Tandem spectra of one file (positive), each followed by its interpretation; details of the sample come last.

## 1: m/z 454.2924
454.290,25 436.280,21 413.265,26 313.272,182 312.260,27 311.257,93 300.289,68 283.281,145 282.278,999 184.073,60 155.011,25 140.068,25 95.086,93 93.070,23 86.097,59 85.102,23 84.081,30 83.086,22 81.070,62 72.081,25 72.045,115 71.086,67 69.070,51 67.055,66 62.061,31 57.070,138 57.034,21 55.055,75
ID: Composition C21H45NO7P+; not identified further. RT = 2.8 min

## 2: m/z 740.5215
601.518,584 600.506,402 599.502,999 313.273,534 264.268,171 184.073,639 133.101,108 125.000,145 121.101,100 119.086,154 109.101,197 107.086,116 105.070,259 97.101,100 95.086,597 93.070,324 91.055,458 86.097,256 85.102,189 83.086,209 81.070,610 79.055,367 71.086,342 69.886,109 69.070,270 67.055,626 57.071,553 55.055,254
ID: Composition C41H75NO8P+; not identified further. Likely class: Glycerophospholipids. RT = 3.1 min.
Fragment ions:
  184.073 C5H15NO4P+
  133.101 C10H13+
  125.000 C2H6O4P+
  121.101 C9H13+
  119.086 C9H11+
  109.101 C8H13+
  107.086 C8H11+
  105.070 C8H9+
  97.101 C7H13+
  95.086 C7H11+
  93.070 C7H9+
  91.055 C7H7+
  86.097 C5H12N+
  85.102 C6H13+
  83.086 C6H11+
  81.070 C6H9+
  79.055 C6H7+
  71.086 C5H11+
  69.070 C5H9+
  67.055 C5H7+
  57.071 C4H9+
  55.055 C4H7+

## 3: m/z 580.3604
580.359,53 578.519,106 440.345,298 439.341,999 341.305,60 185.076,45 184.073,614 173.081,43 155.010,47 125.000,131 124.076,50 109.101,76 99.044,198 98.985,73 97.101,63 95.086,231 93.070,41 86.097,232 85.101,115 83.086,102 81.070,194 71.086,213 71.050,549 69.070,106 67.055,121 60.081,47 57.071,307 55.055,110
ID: Composition C28H55NO9P+; not identified further. Likely class: Glycerophospholipids. RT = 3.1 min.
Fragment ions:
  580.359 C28H55NO9P+ precursor
  341.305 C21H41O3+
  184.073 C5H15NO4P+
  173.081 C8H13O4+
  155.010 C3H8O5P+
  125.000 C2H6O4P+
  124.076 C7H10NO+
  109.101 C8H13+
  99.044 C5H7O2+
  98.985 H4O4P+
  97.101 C7H13+
  95.086 C7H11+
  93.070 C7H9+
  86.097 C5H12N+
  85.101 C6H13+
  83.086 C6H11+
  81.070 C6H9+
  71.086 C5H11+
  71.050 C4H7O+
  69.070 C5H9+
  67.055 C5H7+
  60.081 C3H10N+
  57.071 C4H9+
  55.055 C4H7+

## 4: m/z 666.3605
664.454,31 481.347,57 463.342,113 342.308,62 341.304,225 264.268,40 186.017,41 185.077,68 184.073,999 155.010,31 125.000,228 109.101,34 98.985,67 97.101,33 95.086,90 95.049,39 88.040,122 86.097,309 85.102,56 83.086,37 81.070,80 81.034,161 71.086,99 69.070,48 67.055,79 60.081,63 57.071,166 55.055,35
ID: A weak lead: PS 25:2;O2, C31H56NO12P, [M+H]+. RT = 3.2 min.
Fragment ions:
  481.347 C28H50O4P+
  463.342 C28H47O5+
  186.017 C3H9NO6P+
  184.073 C5H15NO4P+
  125.000 C2H6O4P+
  98.985 H4O4P+
  95.086 C7H11+
  88.040 C3H6NO2+
  86.097 C5H12N+
  85.102 C6H13+
  81.070 C6H9+
  81.034 C5H5O+
  71.086 C5H11+
  69.070 C5H9+
  67.055 C5H7+
  60.081 C3H10N+
  57.071 C4H9+

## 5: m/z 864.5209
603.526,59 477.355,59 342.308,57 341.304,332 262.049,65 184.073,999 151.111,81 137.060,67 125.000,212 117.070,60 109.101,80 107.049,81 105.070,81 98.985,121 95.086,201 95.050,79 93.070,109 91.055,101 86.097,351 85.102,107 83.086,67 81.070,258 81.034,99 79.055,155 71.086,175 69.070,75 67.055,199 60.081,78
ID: Low-mass fragments fit 117.070 C9H9+, 109.101 C8H13+, 107.049 C7H7O+, 105.070 C8H9+, 95.086 C7H11+, 95.050 C6H7O+, 93.070 C7H9+, 91.055 C7H7+, 86.097 C5H12N+, 85.102 C6H13+, 83.086 C6H11+, 81.070 C6H9+, 81.034 C5H5O+, 79.055 C6H7+, 71.086 C5H11+, 69.070 C5H9+, 67.055 C5H7+. RT = 3.2 min

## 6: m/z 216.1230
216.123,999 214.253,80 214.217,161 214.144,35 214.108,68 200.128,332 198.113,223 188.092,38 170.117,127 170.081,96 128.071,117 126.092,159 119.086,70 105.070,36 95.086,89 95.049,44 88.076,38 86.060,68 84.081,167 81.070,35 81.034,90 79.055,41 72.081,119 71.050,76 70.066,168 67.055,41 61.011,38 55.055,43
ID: Composition C10H18NO4+; not identified further. RT = 3.4 min.
Fragment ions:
  216.123 C10H18NO4+ precursor
  198.113 C10H16NO3+ (H2O lost)
  188.092 C8H14NO4+ (C2H4 lost)
  170.117 C9H16NO2+ (CH2O2 lost)
  170.081 C8H12NO3+ (C2H6O lost)
  128.071 C6H10NO2+ (C4H8O2 lost)
  126.092 C7H12NO+ (C3H6O3 lost)
  119.086 C9H11+ (CH7NO4 lost)
  105.070 C8H9+
  95.086 C7H11+
  95.049 C6H7O+
  88.076 C4H10NO+
  86.060 C4H8NO+
  84.081 C5H10N+
  81.070 C6H9+
  81.034 C5H5O+
  79.055 C6H7+
  72.081 C4H10N+
  71.050 C4H7O+
  70.066 C4H8N+
  67.055 C5H7+
  55.055 C4H7+

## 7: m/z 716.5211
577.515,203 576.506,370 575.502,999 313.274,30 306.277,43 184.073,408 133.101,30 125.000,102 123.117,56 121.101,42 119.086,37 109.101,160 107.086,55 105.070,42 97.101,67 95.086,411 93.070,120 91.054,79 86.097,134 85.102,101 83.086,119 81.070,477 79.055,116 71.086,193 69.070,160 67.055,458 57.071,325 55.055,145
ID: Composition C39H75NO8P+; not identified further. Likely class: Glycerophospholipids. RT = 3.5 min.
Fragment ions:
  184.073 C5H15NO4P+
  125.000 C2H6O4P+
  123.117 C9H15+
  121.101 C9H13+
  109.101 C8H13+
  107.086 C8H11+
  105.070 C8H9+
  97.101 C7H13+
  95.086 C7H11+
  93.070 C7H9+
  91.054 C7H7+
  86.097 C5H12N+
  85.102 C6H13+
  83.086 C6H11+
  81.070 C6H9+
  79.055 C6H7+
  71.086 C5H11+
  69.070 C5H9+
  67.055 C5H7+
  57.071 C4H9+
  55.055 C4H7+

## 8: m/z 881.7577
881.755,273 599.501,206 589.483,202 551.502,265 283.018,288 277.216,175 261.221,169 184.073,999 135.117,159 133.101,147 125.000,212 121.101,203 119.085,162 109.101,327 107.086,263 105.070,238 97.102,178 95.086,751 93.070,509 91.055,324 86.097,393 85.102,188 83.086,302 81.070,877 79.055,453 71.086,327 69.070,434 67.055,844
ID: Low-mass fragments fit 135.117 C10H15+, 133.101 C10H13+, 121.101 C9H13+, 119.085 C9H11+, 109.101 C8H13+, 107.086 C8H11+, 105.070 C8H9+, 97.102 C7H13+, 95.086 C7H11+, 93.070 C7H9+, 91.055 C7H7+, 86.097 C5H12N+, 85.102 C6H13+, 83.086 C6H11+, 81.070 C6H9+, 79.055 C6H7+, 71.086 C5H11+, 69.070 C5H9+, 67.055 C5H7+. Often a marker: 91.055 (benzyl or tropylium); isomers are possible. RT = 3.6 min

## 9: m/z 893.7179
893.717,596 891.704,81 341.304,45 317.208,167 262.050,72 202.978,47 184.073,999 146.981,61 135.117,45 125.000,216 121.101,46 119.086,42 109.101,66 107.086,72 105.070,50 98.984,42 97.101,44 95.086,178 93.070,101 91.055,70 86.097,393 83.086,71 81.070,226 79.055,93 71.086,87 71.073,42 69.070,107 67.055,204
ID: Low-mass fragments fit 109.101 C8H13+, 107.086 C8H11+, 95.086 C7H11+, 93.070 C7H9+, 91.055 C7H7+, 86.097 C5H12N+, 83.086 C6H11+, 81.070 C6H9+, 79.055 C6H7+, 71.086 C5H11+, 69.070 C5H9+, 67.055 C5H7+. RT = 3.6 min

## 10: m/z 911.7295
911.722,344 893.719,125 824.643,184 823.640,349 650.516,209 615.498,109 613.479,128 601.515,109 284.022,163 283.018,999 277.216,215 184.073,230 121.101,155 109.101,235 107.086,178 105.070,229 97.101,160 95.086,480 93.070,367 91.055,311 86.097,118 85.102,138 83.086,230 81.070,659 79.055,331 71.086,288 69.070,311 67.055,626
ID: Mass differences fit H2O to 893.719. Low-mass fragments fit 121.101 C9H13+, 109.101 C8H13+, 107.086 C8H11+, 105.070 C8H9+, 97.101 C7H13+, 95.086 C7H11+, 93.070 C7H9+, 91.055 C7H7+, 86.097 C5H12N+, 85.102 C6H13+, 83.086 C6H11+, 81.070 C6H9+, 79.055 C6H7+, 71.086 C5H11+, 69.070 C5H9+, 67.055 C5H7+. Often a marker: 91.055 (benzyl or tropylium); isomers are possible. RT = 3.6 min

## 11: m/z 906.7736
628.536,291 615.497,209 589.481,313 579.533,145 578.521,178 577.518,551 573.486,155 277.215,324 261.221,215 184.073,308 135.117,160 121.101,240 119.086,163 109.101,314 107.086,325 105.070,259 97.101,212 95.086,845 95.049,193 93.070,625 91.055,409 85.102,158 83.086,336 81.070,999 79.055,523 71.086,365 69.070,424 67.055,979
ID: Low-mass fragments fit 135.117 C10H15+, 121.101 C9H13+, 119.086 C9H11+, 109.101 C8H13+, 107.086 C8H11+, 105.070 C8H9+, 97.101 C7H13+, 95.086 C7H11+, 95.049 C6H7O+, 93.070 C7H9+, 91.055 C7H7+, 85.102 C6H13+, 83.086 C6H11+, 81.070 C6H9+, 79.055 C6H7+, 71.086 C5H11+, 69.070 C5H9+, 67.055 C5H7+. Often a marker: 91.055 (benzyl or tropylium); isomers are possible. RT = 3.7 min

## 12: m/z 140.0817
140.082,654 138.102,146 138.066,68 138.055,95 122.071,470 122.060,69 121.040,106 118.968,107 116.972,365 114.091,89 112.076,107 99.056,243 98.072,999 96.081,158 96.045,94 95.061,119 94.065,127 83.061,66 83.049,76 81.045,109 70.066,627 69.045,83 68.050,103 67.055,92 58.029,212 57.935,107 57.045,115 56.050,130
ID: Likely formula C6H9N3O ([M+H]+, ion C6H10N3O+). RT = 3.7 min.
Fragment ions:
  140.082 C6H10N3O+ precursor
  122.071 C6H8N3+ (H2O lost)
  99.056 C4H7N2O+ (C2H3N lost)
  98.072 C4H8N3+ (C2H2O lost)
  96.045 C5H6NO+ (CH4N2 lost)
  95.061 C5H7N2+ (CH3NO lost)
  83.061 C4H7N2+ (C2H3NO lost)
  83.049 C5H7O+ (CH3N3 lost)
  81.045 C4H5N2+ (C2H5NO lost)
  70.066 C4H8N+ (C2H2N2O lost)
  69.045 C3H5N2+ (C3H5NO lost)
  68.050 C4H6N+ (C2H4N2O lost)
  67.055 C5H7+ (CH3N3O lost)
  58.029 C2H4NO+ (C4H6N2 lost)
  57.045 C2H5N2+ (C4H5NO lost)
  56.050 C3H6N+ (C3H4N2O lost)

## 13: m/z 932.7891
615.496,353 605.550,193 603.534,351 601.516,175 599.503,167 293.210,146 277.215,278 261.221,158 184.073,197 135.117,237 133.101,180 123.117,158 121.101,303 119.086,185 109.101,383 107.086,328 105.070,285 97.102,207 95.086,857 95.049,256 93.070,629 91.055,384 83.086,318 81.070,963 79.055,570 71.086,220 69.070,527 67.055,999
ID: Best ion formula, uncertain: C57H106NO8+. RT = 3.8 min.
Fragment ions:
  605.550 C39H73O4+
  603.534 C39H71O4+
  599.503 C39H67O4+
  184.073 C9H12O4+•
  135.117 C10H15+
  133.101 C10H13+
  123.117 C9H15+
  121.101 C9H13+
  119.086 C9H11+
  109.101 C8H13+
  107.086 C8H11+
  105.070 C8H9+
  97.102 C7H13+
  95.086 C7H11+
  95.049 C6H7O+
  93.070 C7H9+
  91.055 C7H7+
  83.086 C6H11+
  81.070 C6H9+
  79.055 C6H7+
  71.086 C5H11+
  69.070 C5H9+
  67.055 C5H7+

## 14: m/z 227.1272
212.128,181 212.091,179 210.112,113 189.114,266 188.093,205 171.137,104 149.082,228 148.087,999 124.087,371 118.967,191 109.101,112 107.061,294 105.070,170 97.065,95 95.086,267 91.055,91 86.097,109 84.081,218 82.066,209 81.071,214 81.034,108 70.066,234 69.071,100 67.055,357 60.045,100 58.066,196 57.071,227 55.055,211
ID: Mass differences fit C6H6 to 149.082, C5H8O4 to 95.086, C6H10O4 to 81.071. Low-mass fragments fit 124.087 C6H10N3+, 109.101 C8H13+, 107.061 C6H7N2+, 105.070 C8H9+, 97.065 C6H9O+, 95.086 C7H11+, 91.055 C7H7+, 86.097 C5H12N+, 84.081 C5H10N+, 82.066 C5H8N+, 81.071 C6H9+, 81.034 C5H5O+, 70.066 C4H8N+, 69.071 C5H9+, 67.055 C5H7+, 60.045 C2H6NO+, 58.066 C3H8N+, 57.071 C4H9+, 55.055 C4H7+. Often a marker: 84.081 (lysine or pipecolate immonium), 70.066 (proline immonium); isomers are possible. RT = 3.9 min

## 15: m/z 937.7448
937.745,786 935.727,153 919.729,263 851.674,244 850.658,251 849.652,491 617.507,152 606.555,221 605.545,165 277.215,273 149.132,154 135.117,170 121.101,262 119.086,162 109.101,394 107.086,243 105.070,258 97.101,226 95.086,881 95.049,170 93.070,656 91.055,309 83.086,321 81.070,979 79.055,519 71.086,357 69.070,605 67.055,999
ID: Low-mass fragments fit 149.132 C11H17+, 135.117 C10H15+, 121.101 C9H13+, 119.086 C9H11+, 109.101 C8H13+, 107.086 C8H11+, 105.070 C8H9+, 97.101 C7H13+, 95.086 C7H11+, 95.049 C6H7O+, 93.070 C7H9+, 91.055 C7H7+, 83.086 C6H11+, 81.070 C6H9+, 79.055 C6H7+, 71.086 C5H11+, 69.070 C5H9+, 67.055 C5H7+. Often a marker: 91.055 (benzyl or tropylium); isomers are possible. RT = 4.1 min

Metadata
Instrument: Q Exactive Plus
Run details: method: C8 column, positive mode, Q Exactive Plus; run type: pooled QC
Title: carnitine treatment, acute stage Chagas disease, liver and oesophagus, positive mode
